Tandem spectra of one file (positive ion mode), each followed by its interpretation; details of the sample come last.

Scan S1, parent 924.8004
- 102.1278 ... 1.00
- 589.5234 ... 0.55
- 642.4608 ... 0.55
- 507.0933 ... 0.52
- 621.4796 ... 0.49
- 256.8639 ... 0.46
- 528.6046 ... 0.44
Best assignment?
Best ion formula, uncertain: C59H106NO6+. RT = 20.2 min CE 30.

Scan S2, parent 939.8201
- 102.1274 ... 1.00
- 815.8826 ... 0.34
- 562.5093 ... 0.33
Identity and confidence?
Best ion formula, uncertain: C60H108NO6+. What was isolated is the M+1 isotope of that ion. RT = 20.2 min CE 30.

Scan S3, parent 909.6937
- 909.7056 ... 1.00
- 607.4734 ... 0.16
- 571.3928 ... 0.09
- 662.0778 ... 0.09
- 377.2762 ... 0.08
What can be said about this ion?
The ion is C58H94NaO6+. Another ion of the same compound would help confirm this. The spectrum may be mixed. RT = 20.2 min CE 30.

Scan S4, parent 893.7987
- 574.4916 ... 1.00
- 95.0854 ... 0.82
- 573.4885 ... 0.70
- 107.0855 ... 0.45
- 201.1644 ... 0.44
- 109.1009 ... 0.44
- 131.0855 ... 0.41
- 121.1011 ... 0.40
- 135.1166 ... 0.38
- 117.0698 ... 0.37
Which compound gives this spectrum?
Best ion formula, uncertain: C55H106NO7+. What was isolated is the M+1 isotope of that ion. The spectrum may be mixed. RT = 20.2 min CE 30.

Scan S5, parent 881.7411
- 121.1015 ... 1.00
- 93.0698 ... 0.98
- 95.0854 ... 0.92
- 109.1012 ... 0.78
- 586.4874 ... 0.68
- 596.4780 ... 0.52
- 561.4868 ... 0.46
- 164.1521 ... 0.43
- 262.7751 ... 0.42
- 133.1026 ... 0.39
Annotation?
Best ion formula, uncertain: C56H98NO6+. RT = 20.2 min CE 30.

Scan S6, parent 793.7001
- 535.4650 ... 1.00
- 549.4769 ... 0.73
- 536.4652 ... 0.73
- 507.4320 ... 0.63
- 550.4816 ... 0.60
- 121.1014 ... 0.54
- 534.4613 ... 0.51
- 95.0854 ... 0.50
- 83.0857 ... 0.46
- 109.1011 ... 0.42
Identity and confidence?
Best ion formula, uncertain: C48H93N2O6+. Another ion of the same compound would help confirm this. RT = 20.3 min CE 30.

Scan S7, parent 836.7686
- 102.1273 ... 1.00
- 88.1118 ... 0.51
- 107.0859 ... 0.11 = C8H11+
- 110.7253 ... 0.09
Which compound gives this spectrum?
Best ion formula, uncertain: C52H102NO6+. A better scan would help confirm this. RT = 20.2 min CE 30.

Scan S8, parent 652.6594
- 88.1120 ... 1.00
- 95.0852 ... 0.41 = C7H11+
- 544.8080 ... 0.38
- 219.9226 ... 0.36
- 642.8310 ... 0.33
Which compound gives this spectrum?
Best ion formula, uncertain: C42H86NO3+. A better scan would help confirm this. RT = 20.2 min CE 30.

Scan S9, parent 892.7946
- 573.4874 ... 1.00
- 95.0853 ... 0.60 = C7H11+
- 121.1010 ... 0.42 = C9H13+
- 131.0851 ... 0.34 = C10H11+
- 135.1167 ... 0.33 = C10H15+
- 109.1010 ... 0.32 = C8H13+
- 107.0854 ... 0.31 = C8H11+
- 133.1011 ... 0.31 = C10H13+
- 119.0851 ... 0.31 = C9H11+
- 201.1636 ... 0.30 = C15H21+
Which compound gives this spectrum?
Best ion formula, uncertain: C55H106NO7+. A better scan would help confirm this. The spectrum may be mixed. RT = 20.2 min CE 30.

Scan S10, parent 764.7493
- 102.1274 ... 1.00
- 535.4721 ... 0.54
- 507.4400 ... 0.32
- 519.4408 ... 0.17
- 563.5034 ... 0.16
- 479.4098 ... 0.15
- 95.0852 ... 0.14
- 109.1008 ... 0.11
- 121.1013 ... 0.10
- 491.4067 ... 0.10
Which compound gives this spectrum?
Best ion formula, uncertain: C49H98NO4+. Some main peaks are unassigned, so the spectrum may be mixed. The spectrum may be mixed. RT = 20.3 min CE 30.

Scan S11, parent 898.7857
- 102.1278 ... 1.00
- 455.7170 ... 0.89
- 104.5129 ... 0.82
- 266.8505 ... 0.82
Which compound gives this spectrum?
The ion is C57H104NO6+. Some main peaks are unassigned, so the spectrum may be mixed. RT = 20.2 min CE 30.

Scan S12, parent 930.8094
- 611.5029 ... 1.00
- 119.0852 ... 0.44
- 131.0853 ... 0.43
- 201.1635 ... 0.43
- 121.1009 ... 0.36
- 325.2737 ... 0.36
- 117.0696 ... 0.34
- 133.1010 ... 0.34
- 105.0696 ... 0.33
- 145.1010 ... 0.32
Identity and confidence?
Low-mass fragments fit 145.1010 C11H13+, 133.1010 C10H13+, 131.0853 C10H11+, 121.1009 C9H13+, 119.0852 C9H11+, 117.0696 C9H9+, 105.0696 C8H9+. No confident formula. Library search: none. The spectrum may be mixed. RT = 20.2 min CE 30.

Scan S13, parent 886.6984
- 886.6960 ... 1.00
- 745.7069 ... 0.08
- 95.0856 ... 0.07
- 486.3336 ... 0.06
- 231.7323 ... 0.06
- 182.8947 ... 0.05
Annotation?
The ion is C56H94NaO6+. What was isolated is the M+1 isotope of that ion. The spectrum may be mixed. RT = 20.3 min CE 30.

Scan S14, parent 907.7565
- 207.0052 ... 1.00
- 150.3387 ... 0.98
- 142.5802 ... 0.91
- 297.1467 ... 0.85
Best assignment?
The ion is C58H100NO6+. What was isolated is the M+1 isotope of that ion. RT = 20.2 min CE 30.

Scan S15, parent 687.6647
- 95.0853 ... 1.00 = C7H11+
- 109.1009 ... 0.99 = C8H13+
- 97.1010 ... 0.83 = C7H13+
- 83.0854 ... 0.82 = C6H11+
- 81.0696 ... 0.62 = C6H9+
- 123.1165 ... 0.49 = C9H15+
- 111.1164 ... 0.44 = C8H15+
- 263.2369 ... 0.32 = C18H31O+
- 137.1318 ... 0.29 = C10H17+
- 245.2265 ... 0.25 = C18H29+
What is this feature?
C46H87O3+; most likely C46H86O3 as [M+H]+. No structure assigned. RT = 20.2 min CE 30.

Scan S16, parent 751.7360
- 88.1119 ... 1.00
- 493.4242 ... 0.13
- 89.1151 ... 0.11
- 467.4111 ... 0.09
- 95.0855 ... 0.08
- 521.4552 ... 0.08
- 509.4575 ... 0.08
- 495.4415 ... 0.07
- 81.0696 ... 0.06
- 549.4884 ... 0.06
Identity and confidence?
Best ion formula, uncertain: C48H96NO4+. What was isolated is the M+1 isotope of that ion. RT = 20.2 min CE 30.

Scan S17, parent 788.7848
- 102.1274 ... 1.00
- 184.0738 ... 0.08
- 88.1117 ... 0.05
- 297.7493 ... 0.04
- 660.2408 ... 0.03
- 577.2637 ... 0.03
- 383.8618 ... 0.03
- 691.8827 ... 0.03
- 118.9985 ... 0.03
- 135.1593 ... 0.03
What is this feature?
Low-mass fragments fit 102.1274 C6H16N+, 88.1117 C5H14N+. No confident formula. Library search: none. RT = 20.2 min CE 30.

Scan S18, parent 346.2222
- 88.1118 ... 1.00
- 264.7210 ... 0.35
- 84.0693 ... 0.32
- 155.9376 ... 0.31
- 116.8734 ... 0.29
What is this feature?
Best ion formula, uncertain: C17H32NO6+. A better scan would help confirm this. Some main peaks are unassigned, so the spectrum may be mixed. RT = 20.2 min CE 30.

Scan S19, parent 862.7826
- 102.1278 ... 1.00
- 197.0815 ... 0.92
- 285.2221 ... 0.59
- 109.1013 ... 0.51 = C8H13+
- 95.0853 ... 0.49 = C7H11+
- 561.4911 ... 0.41
- 149.1328 ... 0.35 = C11H17+
- 135.1167 ... 0.35 = C10H15+
- 267.2125 ... 0.34
- 201.1631 ... 0.32 = C15H21+
Identity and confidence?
Best ion formula, uncertain: C54H104NO6+. A better scan would help confirm this. RT = 20.2 min CE 30.

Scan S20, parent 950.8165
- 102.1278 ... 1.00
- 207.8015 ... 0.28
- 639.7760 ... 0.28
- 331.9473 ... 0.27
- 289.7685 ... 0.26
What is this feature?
Best ion formula, uncertain: C61H108NO6+. RT = 20.2 min CE 30.

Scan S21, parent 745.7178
- 133.0858 ... 1.00
- 89.0597 ... 0.70
- 343.6693 ... 0.47
- 99.9296 ... 0.45
- 193.1336 ... 0.43 = C11H17N2O+
- 417.0315 ... 0.42
What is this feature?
Best ion formula, uncertain: C48H93N2O3+. Another ion of the same compound would help confirm this. The spectrum may be mixed. RT = 20.2 min CE 30.

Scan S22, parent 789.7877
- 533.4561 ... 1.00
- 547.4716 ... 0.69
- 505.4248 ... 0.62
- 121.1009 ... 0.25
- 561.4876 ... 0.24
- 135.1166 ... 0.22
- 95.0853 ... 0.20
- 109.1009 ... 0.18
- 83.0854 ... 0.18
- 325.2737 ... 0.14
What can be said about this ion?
Low-mass fragments fit 135.1166 C10H15+, 121.1009 C9H13+, 109.1009 C8H13+, 95.0853 C7H11+, 83.0854 C6H11+. No confident formula. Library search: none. RT = 20.2 min CE 30.

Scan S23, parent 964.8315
- 102.1273 ... 1.00 = C6H16N+
- 825.0848 ... 0.12
- 127.9780 ... 0.11
Which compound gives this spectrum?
Best ion formula, uncertain: C62H110NO6+. A better scan would help confirm this. RT = 20.3 min CE 30.

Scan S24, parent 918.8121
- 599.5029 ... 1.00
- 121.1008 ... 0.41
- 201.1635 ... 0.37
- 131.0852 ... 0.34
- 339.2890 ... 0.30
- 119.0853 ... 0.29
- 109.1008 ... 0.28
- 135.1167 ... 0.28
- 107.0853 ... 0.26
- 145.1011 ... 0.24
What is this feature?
Low-mass fragments fit 145.1011 C11H13+, 135.1167 C10H15+, 131.0852 C10H11+, 121.1008 C9H13+, 119.0853 C9H11+, 109.1008 C8H13+, 107.0853 C8H11+. No confident formula. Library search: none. The spectrum may be mixed. RT = 20.2 min CE 30.

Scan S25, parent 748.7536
- 88.1119 ... 1.00 = C5H14N+
Which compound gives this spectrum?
Best ion formula, uncertain: C49H98NO3+. A better scan would help confirm this. RT = 20.2 min CE 30.

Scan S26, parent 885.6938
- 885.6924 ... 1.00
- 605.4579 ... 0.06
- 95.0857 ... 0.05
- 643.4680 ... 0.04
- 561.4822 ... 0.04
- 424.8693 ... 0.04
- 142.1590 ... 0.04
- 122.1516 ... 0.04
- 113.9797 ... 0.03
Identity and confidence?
The ion is C56H94NaO6+. A better scan would help confirm this. RT = 20.3 min CE 30.

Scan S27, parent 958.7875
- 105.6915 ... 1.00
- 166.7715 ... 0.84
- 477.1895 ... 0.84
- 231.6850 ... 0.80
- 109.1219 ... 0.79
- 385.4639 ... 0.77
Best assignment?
Best ion formula, uncertain: C62H104NO6+. A better scan would help confirm this. Some main peaks are unassigned, so the spectrum may be mixed. RT = 20.2 min CE 30.

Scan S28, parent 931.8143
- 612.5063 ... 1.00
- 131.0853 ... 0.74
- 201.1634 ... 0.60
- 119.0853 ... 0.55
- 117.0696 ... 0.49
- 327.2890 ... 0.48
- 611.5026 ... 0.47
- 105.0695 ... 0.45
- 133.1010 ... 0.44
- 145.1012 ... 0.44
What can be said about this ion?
Low-mass fragments fit 145.1012 C11H13+, 133.1010 C10H13+, 131.0853 C10H11+, 119.0853 C9H11+, 117.0696 C9H9+, 105.0695 C8H9+. No confident formula. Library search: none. The spectrum may be mixed. RT = 20.2 min CE 30.

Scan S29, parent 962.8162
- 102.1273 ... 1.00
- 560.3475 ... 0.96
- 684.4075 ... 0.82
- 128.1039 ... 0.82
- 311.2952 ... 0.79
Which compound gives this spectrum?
Best ion formula, uncertain: C62H108NO6+. A better scan would help confirm this. Some main peaks are unassigned, so the spectrum may be mixed. RT = 20.2 min CE 30.

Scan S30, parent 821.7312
- 88.1119 ... 1.00 = C5H14N+
- 102.1277 ... 0.20 = C6H16N+
- 171.5943 ... 0.20
- 376.8789 ... 0.18
Best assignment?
Best ion formula, uncertain: C50H97N2O6+. Another ion of the same compound would help confirm this. RT = 20.2 min CE 30.

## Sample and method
Source: Caenorhabditis elegans
Mass spectrometer: Thermo Orbitrap ID-X Tribrid
This injection: medium: NGM plates with OP50, 51 mM NaCl; time: day 1 adult; material: whole worms (day 1 adults); method: positive mode lipidomics, C18; genotype: osm-8(dr170) ptr-23(dr180) double mutant; sample source: C.Elegans tissue
Project: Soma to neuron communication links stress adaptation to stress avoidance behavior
